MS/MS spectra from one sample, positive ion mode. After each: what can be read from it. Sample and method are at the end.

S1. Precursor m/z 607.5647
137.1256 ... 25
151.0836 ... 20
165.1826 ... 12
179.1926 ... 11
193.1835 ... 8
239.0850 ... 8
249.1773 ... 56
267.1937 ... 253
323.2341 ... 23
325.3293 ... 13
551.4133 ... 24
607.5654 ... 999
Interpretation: Composition C39H75O4+; not identified further. This scan alone may not settle the call. Elutes at 25.1 min.

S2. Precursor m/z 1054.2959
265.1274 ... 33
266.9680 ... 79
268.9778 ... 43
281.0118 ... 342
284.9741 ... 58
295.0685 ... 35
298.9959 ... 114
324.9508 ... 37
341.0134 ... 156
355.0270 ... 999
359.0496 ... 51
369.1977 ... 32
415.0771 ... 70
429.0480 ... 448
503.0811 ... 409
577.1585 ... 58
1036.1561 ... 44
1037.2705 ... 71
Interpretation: Likely siloxane background ion. This scan alone may not settle the call. Estimated probability 0.93. Elutes at 25.1 min.

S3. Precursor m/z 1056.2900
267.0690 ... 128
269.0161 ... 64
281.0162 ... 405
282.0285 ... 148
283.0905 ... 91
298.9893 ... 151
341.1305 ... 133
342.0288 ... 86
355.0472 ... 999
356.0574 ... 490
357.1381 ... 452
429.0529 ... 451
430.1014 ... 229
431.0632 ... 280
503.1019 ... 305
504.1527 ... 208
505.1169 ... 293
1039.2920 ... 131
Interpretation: Likely siloxane background ion. This scan alone may not settle the call. Estimated probability 0.93. Elutes at 25.1 min.

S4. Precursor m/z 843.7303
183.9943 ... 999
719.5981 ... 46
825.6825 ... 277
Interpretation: Best ion formula, uncertain: C49H100N2O6P+. Elutes at 25.2 min.

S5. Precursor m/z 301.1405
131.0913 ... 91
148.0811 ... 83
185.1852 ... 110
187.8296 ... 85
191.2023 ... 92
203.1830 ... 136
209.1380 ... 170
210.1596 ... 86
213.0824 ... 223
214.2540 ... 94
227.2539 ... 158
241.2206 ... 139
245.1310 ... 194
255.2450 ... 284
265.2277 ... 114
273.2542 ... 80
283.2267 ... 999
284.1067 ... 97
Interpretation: Best ion formula, uncertain: C16H22NaO4+. This scan alone may not settle the call. Some main peaks are unassigned, so the spectrum may be mixed. Elutes at 25.2 min.

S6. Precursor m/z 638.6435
266.2843 ... 210 <C18H36N+>
284.2949 ... 407 <C18H38NO+>
302.3057 ... 70 <C18H40NO2+>
354.3731 ... 214 <C23H48NO+>
602.6241 ... 72 <C41H80NO+ loss of 2 H2O>
620.6345 ... 999 <C41H82NO2+ loss of H2O>
Interpretation: Probably Cer 41:0;O2, C41H83NO3, as [M+H]+. Estimated probability 0.82. Elutes at 25.2 min.

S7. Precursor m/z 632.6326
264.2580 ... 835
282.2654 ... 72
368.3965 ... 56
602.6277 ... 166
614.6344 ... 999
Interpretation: Best ion formula, uncertain: C42H82NO2+. This scan alone may not settle the call. Some main peaks are unassigned, so the spectrum may be mixed. Elutes at 25.3 min.

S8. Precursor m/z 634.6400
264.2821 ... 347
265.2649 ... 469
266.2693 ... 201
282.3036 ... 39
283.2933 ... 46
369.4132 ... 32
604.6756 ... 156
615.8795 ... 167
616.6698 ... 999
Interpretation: Best ion formula, uncertain: C42H82NO2+. The selected precursor is its M+2 isotope peak. Elutes at 25.3 min.

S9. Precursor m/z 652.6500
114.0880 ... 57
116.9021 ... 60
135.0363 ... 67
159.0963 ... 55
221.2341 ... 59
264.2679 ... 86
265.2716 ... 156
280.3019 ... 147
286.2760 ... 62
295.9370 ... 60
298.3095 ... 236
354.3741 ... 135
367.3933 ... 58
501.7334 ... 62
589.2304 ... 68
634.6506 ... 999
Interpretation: Best ion formula, uncertain: C42H84NO3+. The selected precursor is its M+2 isotope peak. Elutes at 25.3 min.

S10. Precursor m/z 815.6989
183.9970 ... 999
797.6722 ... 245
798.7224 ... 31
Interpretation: Best ion formula, uncertain: C47H96N2O6P+. This scan alone may not settle the call. Some main peaks are unassigned, so the spectrum may be mixed. Elutes at 25.4 min.

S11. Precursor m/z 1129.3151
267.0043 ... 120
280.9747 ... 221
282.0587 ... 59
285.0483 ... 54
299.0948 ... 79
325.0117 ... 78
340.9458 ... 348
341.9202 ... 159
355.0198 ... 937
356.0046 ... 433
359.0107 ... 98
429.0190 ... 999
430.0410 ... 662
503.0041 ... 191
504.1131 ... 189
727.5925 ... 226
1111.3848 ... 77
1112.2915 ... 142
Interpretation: Likely siloxane background ion. This scan alone may not settle the call. Estimated probability 0.93. Elutes at 25.5 min.

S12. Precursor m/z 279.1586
149.0233 ... 999 <C8H5O3+>
262.1804 ... 31
Interpretation: Ion C16H23O4+, likely [M+H]+ of C16H22O4; structure open. This scan alone may not settle the call. Estimated probability 0.72. Elutes at 25.5 min.
Possible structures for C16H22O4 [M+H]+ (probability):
  Dibutyl phthalate, CCCCOC(=O)c1ccccc1C(=O)OCCCC: 0.25
  Diisobutyl phthalate, CC(C)COC(=O)c1ccccc1C(=O)OCC(C)C: 0.07
  Octyl hydrogen phthalate, CCCCCCCCOC(=O)c1ccccc1C(=O)O: 0.05
  none of these: 0.63

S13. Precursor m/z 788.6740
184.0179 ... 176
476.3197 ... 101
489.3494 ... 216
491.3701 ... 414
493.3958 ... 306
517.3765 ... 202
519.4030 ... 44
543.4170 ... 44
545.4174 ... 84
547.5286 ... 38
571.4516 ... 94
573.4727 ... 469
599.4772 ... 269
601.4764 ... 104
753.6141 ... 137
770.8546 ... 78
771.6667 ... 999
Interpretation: Best ion formula, uncertain: C49H90NO6+. Elutes at 25.6 min.

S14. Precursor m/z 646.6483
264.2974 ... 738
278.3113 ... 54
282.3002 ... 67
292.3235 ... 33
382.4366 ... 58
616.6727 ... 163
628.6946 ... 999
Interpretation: Composition C43H84NO2+; not identified further. This scan alone may not settle the call. Some main peaks are unassigned, so the spectrum may be mixed. Elutes at 25.7 min.

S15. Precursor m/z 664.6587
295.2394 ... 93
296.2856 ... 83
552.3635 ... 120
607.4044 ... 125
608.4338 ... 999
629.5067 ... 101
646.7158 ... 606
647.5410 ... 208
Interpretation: Best ion formula, uncertain: C43H86NO3+. This scan alone may not settle the call. Some main peaks are unassigned, so the spectrum may be mixed. Elutes at 25.7 min.

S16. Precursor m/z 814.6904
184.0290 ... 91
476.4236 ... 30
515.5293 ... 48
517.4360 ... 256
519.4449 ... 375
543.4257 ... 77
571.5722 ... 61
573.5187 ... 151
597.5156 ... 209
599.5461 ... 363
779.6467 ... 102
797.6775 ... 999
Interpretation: Composition C51H92NO6+; not identified further. Elutes at 25.8 min.

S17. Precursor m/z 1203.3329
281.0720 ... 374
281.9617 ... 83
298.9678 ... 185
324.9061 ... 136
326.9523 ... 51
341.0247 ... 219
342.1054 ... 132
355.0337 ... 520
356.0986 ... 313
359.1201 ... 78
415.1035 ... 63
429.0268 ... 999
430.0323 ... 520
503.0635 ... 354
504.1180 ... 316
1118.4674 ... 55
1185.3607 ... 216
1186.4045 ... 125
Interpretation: Likely siloxane background ion. This scan alone may not settle the call. Estimated probability 0.93. Elutes at 25.8 min.

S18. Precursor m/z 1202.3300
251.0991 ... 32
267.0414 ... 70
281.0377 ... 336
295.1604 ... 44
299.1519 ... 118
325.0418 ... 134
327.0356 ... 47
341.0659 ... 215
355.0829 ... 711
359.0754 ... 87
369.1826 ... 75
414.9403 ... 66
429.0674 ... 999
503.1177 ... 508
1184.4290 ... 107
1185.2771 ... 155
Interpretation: Likely siloxane background ion. This scan alone may not settle the call. Estimated probability 0.93. Elutes at 25.8 min.

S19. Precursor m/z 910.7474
93.0693 ... 43 <C7H9+>
95.0852 ... 160 <C7H11+>
105.0694 ... 40
107.0852 ... 43 <C8H11+>
109.1010 ... 97 <C8H13+>
121.1012 ... 87 <C9H13+>
123.1167 ... 91 <C9H15+>
133.1011 ... 50 <C10H13+>
135.1168 ... 85 <C10H15+>
147.1167 ... 40 <C11H15+>
149.1328 ... 38
161.1325 ... 53 <C12H17+>
184.0732 ... 186 <C9H12O4+•>
263.2368 ... 127 <C18H31O+>
265.2527 ... 68 <C18H33O+>
337.2739 ... 67 <C21H37O3+>
599.5038 ... 999 <C39H67O4+>
601.5186 ... 494 <C39H69O4+>
Interpretation: Best ion formula, uncertain: C57H100NO7+. Elutes at 25.9 min.

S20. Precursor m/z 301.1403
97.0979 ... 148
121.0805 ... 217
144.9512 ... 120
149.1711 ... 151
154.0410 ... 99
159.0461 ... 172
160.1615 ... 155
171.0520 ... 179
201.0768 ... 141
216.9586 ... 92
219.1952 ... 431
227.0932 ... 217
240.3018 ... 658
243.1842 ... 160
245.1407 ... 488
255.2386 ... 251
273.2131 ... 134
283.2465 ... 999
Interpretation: Best ion formula, uncertain: C16H22NaO4+. This scan alone may not settle the call. Elutes at 25.9 min.

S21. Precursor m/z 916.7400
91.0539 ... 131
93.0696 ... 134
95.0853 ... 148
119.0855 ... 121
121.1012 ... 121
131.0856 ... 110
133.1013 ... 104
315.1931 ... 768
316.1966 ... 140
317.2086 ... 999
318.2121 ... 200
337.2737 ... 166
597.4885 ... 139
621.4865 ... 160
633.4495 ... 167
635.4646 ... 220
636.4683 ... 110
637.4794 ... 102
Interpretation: Best ion formula, uncertain: C59H98NO6+. Elutes at 25.9 min.

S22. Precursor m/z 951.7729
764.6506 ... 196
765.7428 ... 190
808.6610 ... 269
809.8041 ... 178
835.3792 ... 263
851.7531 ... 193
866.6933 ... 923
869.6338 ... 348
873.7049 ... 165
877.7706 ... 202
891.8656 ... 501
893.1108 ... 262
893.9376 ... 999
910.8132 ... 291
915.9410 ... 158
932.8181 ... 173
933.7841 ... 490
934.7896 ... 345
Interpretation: Best ion formula, uncertain: C59H103N2O7+. Another ion of the same compound would help confirm this. Elutes at 25.9 min.

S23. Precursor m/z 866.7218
569.4579 ... 172 <C37H61O4+>
571.4575 ... 326 <C36H61NO4+•>
573.4630 ... 339
595.4346 ... 240 <C38H59O5+>
597.4851 ... 61 <C39H65O4+>
599.4717 ... 33
831.6780 ... 75
849.6935 ... 999 <C55H93O6+ loss of NH3>
Interpretation: Best ion formula, uncertain: C55H96NO6+. Estimated probability 0.82. Elutes at 26.0 min.

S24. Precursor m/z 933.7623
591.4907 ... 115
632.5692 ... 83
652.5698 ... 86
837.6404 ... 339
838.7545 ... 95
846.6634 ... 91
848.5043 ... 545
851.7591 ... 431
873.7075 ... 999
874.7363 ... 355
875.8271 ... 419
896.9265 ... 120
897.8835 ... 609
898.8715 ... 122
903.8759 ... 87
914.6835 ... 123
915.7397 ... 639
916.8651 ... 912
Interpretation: Best ion formula, uncertain: C59H101N2O6+. Another ion of the same compound would help confirm this. Elutes at 26.0 min.

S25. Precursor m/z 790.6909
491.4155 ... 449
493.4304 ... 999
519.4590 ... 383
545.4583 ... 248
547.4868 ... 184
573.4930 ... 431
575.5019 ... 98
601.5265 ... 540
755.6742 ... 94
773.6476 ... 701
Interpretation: Composition C49H92NO6+; not identified further. This scan alone may not settle the call. Elutes at 26.1 min.

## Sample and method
Source: Homo sapiens
Mass spectrometer: LTQ Velos ETD
Material: blood plasma
Method: LC-MS/MS lipidomics positive mode
Clinical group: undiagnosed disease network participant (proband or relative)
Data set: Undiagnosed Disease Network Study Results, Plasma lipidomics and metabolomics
